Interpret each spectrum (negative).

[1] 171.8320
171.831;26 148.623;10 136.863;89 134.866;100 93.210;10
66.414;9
Likely inorganic or metal-containing ion. This scan alone may not settle the call. tR 1.8 min. Collision energy 77.

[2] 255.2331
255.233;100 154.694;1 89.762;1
Tentative composition C16H31O2-. This scan alone may not settle the call. tR 1.8 min. Collision energy 77.

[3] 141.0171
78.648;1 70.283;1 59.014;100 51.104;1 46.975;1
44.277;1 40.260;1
Tentative composition C4H6NaO4-. Another ion of the same compound would help confirm this. tR 1.8 min. Collision energy 77.

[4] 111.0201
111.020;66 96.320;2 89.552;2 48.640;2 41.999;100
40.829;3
The ion is C4H3N2O2-. This scan alone may not settle the call. tR 1.8 min. Collision energy 77.

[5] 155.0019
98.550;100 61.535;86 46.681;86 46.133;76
Tentative composition C3H7O5S-. This scan alone may not settle the call. Some main peaks are unassigned, so the spectrum may be mixed. tR 1.8 min. Collision energy 77.

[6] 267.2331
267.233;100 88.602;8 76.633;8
Tentative composition C17H31O2-. This scan alone may not settle the call. tR 1.8 min. Collision energy 77.

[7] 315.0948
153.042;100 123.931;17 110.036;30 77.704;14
Neutral losses: C6H10O5 to 153.042. Tentative composition C11H15N4O7-. tR 1.8 min. Collision energy 77.

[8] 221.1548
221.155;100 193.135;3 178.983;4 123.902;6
Tentative composition C14H21O2-. May be an in-source fragment. tR 1.8 min. Collision energy 77.

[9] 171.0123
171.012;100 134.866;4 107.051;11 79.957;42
Tentatively p-Toluenesulfonic acid, Cc1ccc(S(=O)(=O)O)cc1 (C7H8O3S, [M-H]-). Likely class: Benzene and substituted derivatives. tR 1.8 min. Collision energy 77.
Candidates for C7H8O3S [M-H]-, with the chance of each: p-Toluenesulfonic acid, Cc1ccc(S(=O)(=O)O)cc1 (0.66) | 2-Methylbenzenesulfonic acid, Cc1ccccc1S(=O)(=O)O (0.19) | cyclohexa-2,5-dien-1-ylidenemethanesulfonic acid, O=S(=O)(O)C=C1C=CCC=C1 (0.05) | other (0.10)

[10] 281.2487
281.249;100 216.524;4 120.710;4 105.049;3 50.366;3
The ion is C18H33O2-. This scan alone may not settle the call. tR 1.9 min. Collision energy 77.

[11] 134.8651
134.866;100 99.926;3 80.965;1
Likely inorganic or metal-containing ion. tR 1.9 min. Collision energy 77.

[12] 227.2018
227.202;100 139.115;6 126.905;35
The ion is C14H27O2-. This scan alone may not settle the call. tR 1.9 min. Collision energy 77.

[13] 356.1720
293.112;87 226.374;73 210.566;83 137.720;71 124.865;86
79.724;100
Tentative composition C17H26NO7-. Another ion of the same compound would help confirm this. Some main peaks are unassigned, so the spectrum may be mixed. tR 1.9 min. Collision energy 77.

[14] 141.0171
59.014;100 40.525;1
Tentative composition C4H6NaO4-. Another ion of the same compound would help confirm this. tR 1.9 min. Collision energy 77.

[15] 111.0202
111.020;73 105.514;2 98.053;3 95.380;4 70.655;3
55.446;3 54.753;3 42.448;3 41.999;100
The ion is C4H3N2O2-. This scan alone may not settle the call. tR 1.9 min. Collision energy 77.

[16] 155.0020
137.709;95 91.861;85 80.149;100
Tentative composition C3H7O5S-. This scan alone may not settle the call. Some main peaks are unassigned, so the spectrum may be mixed. tR 1.9 min. Collision energy 77.

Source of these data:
Sample origin: Escherichia coli
Mass spectrometer: Thermo Orbitrap Exploris 240
This injection: time: 2 h; treatment: untreated growth control; strain: clinical isolate; material: bacterial cell pellet; timepoint: 2h; sample source: E coli bacteria medium supernatant
Data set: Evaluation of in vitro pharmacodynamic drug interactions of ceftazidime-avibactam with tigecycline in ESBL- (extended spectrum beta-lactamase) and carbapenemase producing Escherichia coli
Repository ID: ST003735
